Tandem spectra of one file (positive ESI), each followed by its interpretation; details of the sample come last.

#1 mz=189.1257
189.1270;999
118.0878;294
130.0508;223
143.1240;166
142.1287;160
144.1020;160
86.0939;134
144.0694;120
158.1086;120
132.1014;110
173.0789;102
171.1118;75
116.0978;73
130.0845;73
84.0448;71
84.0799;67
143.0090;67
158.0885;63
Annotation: Composition C8H17N2O3+; not identified further. A better scan would help confirm this. RT = 27 s

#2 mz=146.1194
146.1194;999 (C7H16NO2+ (precursor))
130.0514;174
84.0448;171 (C4H6NO+ (C3H10O lost))
130.0871;128 (C6H12NO2+ (CH4 lost))
102.0553;92 (C4H8NO2+ (C3H8 lost))
84.0794;69
87.0438;67 (C4H7O2+ (C3H9N lost))
88.0457;19
129.1044;14
119.0486;11
128.1087;10 (C7H14NO+ (H2O lost))
129.9581;6
82.0650;5
109.0154;5
Annotation: Composition C7H16NO2+; not identified further. (p = 1.00). RT = 19 s

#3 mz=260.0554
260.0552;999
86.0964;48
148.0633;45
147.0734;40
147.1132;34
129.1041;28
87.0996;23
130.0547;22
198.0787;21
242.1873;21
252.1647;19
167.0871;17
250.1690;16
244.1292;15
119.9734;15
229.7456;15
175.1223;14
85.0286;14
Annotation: Tentative composition C6H15NO8P+. A better scan would help confirm this. RT = 17 s

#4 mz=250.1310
232.1198;999 (C10H18NO5+ (H2O lost))
250.1307;630 (C10H20NO6+ (precursor))
132.1031;304 (C6H14NO2+ (C4H6O4 lost))
118.0871;263 (C5H12NO2+ (C5H8O4 lost))
186.1148;261 (C9H16NO3+ (CH2O2 + H2O lost))
214.1104;193 (C10H16NO4+ (2 H2O lost))
116.0722;112 (C5H10NO2+ (C5H10O4 lost))
136.0646;98
233.1234;85
86.0975;84 (C5H12N+ (C5H8O6 lost))
204.1255;77 (C9H18NO4+ (CH2O2 lost))
168.1042;61 (C9H14NO2+ (CH6O4 lost))
196.1000;55 (C10H14NO3+ (3 H2O lost))
204.0893;48 (C8H14NO5+ (C2H6O lost))
186.0773;37
150.0930;36
130.0881;30
138.0570;29
Annotation: Ion C10H20NO6+, likely [M+H]+ of C10H19NO6; structure open. (p = 0.89). RT = 18 s

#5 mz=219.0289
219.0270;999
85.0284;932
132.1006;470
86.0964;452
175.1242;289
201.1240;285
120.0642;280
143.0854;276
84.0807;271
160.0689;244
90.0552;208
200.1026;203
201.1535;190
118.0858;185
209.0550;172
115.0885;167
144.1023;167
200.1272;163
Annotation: Likely inorganic or metal-containing ion. A better scan would help confirm this. (p = 0.66). RT = 17 s

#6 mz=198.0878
198.0871;999 (C6H13N3NaO3+ (precursor))
153.0665;144 (C5H10N2NaO2+ (CH3NO lost))
181.0605;90 (C6H10N2NaO3+ (NH3 lost))
138.0571;42
140.9925;26
155.0798;19 (C5H12N2NaO2+ (HNCO lost))
180.0246;18
124.9437;17
179.0455;14
129.1012;13
171.8734;13
126.0506;11
165.0381;11
139.0608;10
180.0838;10
137.0708;10 (C5H10N2NaO+ (CH3NO2 lost))
181.9744;9
116.0331;8 (C2H7NNaO3+ (C4H6N2 lost))
Annotation: [M+Na]+ of C6H13N3O3, probably Citrulline, NC(=O)NCCCC(N)C(=O)O. A better scan would help confirm this. (p = 0.75). RT = 16 s.
Structure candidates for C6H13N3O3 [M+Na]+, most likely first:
Citrulline, NC(=O)NCCCC(N)C(=O)O 0.75
something else 0.25

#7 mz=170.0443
170.0442;999 (C5H9NNaO4+ (precursor))
152.0327;295 (C5H7NNaO3+ (H2O lost))
152.0733;75
134.0600;44
124.0829;32
153.0431;23
109.0264;22 (C4H6NaO2+ (CH3NO2 lost))
136.0537;21
110.0286;18
100.0846;15
153.0722;15
151.0540;15
154.0962;15
160.0493;13
150.8057;11
152.8088;11
Annotation: [M+Na]+ of C5H9NO4, probably glutamic acid, NC(CCC(=O)O)C(=O)O. A better scan would help confirm this. (p = 0.85). RT = 16 s.
Structure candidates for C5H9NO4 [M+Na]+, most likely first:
glutamic acid, NC(CCC(=O)O)C(=O)O 0.85
something else 0.15

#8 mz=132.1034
132.1032;999 (C6H14NO2+ (precursor))
86.0965;886 (C5H12N+ (CH2O2 lost))
87.1008;38
90.0562;20
Annotation: Tentative composition C6H14NO2+. (p = 0.54). RT = 18 s.
Structure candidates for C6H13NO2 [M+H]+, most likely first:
Isoleucine, CCC(C)C(N)C(=O)O 0.15
something else 0.85

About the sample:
Species: Mus musculus
MS platform: maXis
Time: 11 months
Health: NASH, HCC, CD8KO
Extract: ethanol-water (9:1)
Treatment: high-fat diet
Material: feces
Genotype: Cd8a knockout
Strain: C57Bl/6
Antibiotics: none
Method: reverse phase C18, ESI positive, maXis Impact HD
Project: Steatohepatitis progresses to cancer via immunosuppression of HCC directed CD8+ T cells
